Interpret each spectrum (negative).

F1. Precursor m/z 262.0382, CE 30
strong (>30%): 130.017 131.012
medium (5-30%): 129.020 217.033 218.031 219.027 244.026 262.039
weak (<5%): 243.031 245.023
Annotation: Reads as metal adduct ion. Estimated probability 0.60. tR 14.6 min.

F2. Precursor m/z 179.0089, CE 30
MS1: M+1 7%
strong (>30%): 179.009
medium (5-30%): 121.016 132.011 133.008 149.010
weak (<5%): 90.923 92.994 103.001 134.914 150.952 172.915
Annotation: Best ion formula, uncertain: C7H3N2O4-. tR 14.7 min.

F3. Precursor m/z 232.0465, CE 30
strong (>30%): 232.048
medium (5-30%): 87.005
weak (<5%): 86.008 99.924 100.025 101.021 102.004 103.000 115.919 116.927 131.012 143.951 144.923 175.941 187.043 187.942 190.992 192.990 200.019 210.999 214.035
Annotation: Precursor loses H2O to 214.035, CH4O to 200.019. tR 14.7 min.

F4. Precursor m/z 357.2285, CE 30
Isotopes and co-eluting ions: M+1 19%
strong (>30%): 313.236 [C18H33O4- loss of CO2]
medium (5-30%): 314.244 316.979 357.229 [C19H33O6- precursor]
weak (<5%): 199.134 314.032
Annotation: Ion C19H33O6-, likely [M+HCOO]- of C18H32O4; structure open. Another ion of the same compound would help confirm this. Estimated probability 0.85. tR 14.7 min.

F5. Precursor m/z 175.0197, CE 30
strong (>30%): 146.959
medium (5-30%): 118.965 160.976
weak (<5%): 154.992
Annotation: Reads as inorganic or metal-containing ion. Estimated probability 0.80. tR 14.8 min.

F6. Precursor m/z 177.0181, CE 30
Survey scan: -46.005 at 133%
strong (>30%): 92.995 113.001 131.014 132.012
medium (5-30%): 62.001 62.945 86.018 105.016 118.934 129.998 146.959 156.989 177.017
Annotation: Best ion formula, uncertain: C9H5O4-. Another ion of the same compound would help confirm this. Some main peaks are unassigned, so the spectrum may be mixed. tR 14.8 min.

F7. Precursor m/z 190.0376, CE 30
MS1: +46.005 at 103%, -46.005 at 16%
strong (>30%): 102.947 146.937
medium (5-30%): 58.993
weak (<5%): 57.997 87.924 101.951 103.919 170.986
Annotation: Reads as inorganic or metal-containing ion. Estimated probability 0.80. tR 14.8 min.

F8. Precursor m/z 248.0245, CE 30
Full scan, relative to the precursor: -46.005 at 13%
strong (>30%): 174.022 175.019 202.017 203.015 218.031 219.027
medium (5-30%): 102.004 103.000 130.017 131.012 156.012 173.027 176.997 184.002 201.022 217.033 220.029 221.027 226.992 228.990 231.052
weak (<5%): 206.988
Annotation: Precursor loses CH2O2 to 202.017, C2H2O3 to 174.022. tR 14.8 min.

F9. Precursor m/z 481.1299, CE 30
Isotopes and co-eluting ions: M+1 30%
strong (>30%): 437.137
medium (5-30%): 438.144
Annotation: Ranked ion formulas (unconfirmed): C29H21O7- (48% of fragment height); C17H25N2O14- (48% of fragment height). Precursor loses CO2 to 437.137. tR 14.8 min.

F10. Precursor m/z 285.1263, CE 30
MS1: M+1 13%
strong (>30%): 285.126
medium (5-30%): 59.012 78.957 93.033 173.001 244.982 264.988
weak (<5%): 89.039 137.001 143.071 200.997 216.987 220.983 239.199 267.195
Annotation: Ranked ion formulas (unconfirmed): C14H22O4P- (47% of fragment height). If right, neutral C14H23O4P, [M-H]-. If C14H22O4P-: main product ions: 137.001 C3H6O4P-, 93.033 C6H5O-, 89.039 C7H5-, 78.957 O3P-. tR 14.9 min.

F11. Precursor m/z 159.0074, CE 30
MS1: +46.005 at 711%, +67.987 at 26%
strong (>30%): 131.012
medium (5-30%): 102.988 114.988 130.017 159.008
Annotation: Ion C9H3O3-, likely [M-H]- of C9H4O3; structure open. Estimated probability 0.84. tR 14.9 min.

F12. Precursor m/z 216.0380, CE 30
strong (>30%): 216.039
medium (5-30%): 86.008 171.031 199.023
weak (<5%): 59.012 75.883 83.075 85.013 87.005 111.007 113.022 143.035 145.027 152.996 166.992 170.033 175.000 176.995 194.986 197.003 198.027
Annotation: Unassigned. tR 14.9 min.

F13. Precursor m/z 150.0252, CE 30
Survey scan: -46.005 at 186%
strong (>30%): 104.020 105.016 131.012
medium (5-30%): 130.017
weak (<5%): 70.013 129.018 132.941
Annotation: Precursor loses HF to 130.017, CH2O2 to 104.020. tR 14.9 min.

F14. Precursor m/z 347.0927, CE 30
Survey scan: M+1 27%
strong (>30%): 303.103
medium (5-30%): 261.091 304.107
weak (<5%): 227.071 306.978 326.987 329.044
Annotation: Best ion formula, uncertain: C21H15O5-. tR 14.9 min.

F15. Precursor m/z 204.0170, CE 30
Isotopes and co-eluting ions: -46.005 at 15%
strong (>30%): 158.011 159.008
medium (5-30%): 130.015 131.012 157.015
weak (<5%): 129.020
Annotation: Ranked ion formulas (unconfirmed): C6H7ClN3O3- (74% of fragment height). Precursor loses CH2O2 to 158.011, C2H2O3 to 130.015. tR 14.9 min.

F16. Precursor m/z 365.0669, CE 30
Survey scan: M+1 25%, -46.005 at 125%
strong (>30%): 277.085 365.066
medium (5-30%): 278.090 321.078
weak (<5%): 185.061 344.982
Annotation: Ranked ion formulas (unconfirmed): C12H19N2O7P2- (69% of fragment height). tR 14.9 min.

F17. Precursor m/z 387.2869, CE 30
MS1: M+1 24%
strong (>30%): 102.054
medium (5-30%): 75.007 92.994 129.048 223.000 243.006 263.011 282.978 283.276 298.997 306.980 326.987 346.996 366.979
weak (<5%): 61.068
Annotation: Ranked ion formulas (unconfirmed): C20H39N2O5- (24% of fragment height). tR 14.9 min.

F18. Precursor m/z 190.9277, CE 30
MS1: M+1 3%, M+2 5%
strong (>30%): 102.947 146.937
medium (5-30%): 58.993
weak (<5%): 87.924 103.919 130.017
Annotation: Reads as inorganic or metal-containing ion. Estimated probability 0.80. tR 15.0 min.

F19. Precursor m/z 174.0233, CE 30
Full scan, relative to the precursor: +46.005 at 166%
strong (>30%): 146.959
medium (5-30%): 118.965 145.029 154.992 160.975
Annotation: Reads as inorganic or metal-containing ion. Estimated probability 0.80. tR 15.0 min.

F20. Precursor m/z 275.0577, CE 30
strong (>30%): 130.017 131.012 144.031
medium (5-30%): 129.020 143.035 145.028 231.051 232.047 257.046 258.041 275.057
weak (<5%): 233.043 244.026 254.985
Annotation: Probably not a sample metabolite as such: nickel adduct ion, NiC12H15N3O-. Estimated probability 0.51. tR 15.0 min.

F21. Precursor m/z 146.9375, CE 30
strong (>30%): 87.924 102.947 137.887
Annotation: Probably not a sample metabolite as such: iron adduct ion, FeC2H3O4-. This scan alone may not settle the call. Estimated probability 0.94. tR 15.0 min.

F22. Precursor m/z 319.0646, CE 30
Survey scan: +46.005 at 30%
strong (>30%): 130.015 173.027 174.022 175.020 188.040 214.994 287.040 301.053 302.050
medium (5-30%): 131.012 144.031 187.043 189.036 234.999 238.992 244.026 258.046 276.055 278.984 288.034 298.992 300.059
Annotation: Precursor loses H2O to 301.053, HNCO to 276.055. tR 15.0 min.

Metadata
Organism: Homo sapiens
Acquired on: Agilent 6545 QTOF
Genotype: KDM2B knockdown (shKDM2B)
Material: breast cancer cells
Extract: 80% methanol
Strain: MDA-MB-231
Sample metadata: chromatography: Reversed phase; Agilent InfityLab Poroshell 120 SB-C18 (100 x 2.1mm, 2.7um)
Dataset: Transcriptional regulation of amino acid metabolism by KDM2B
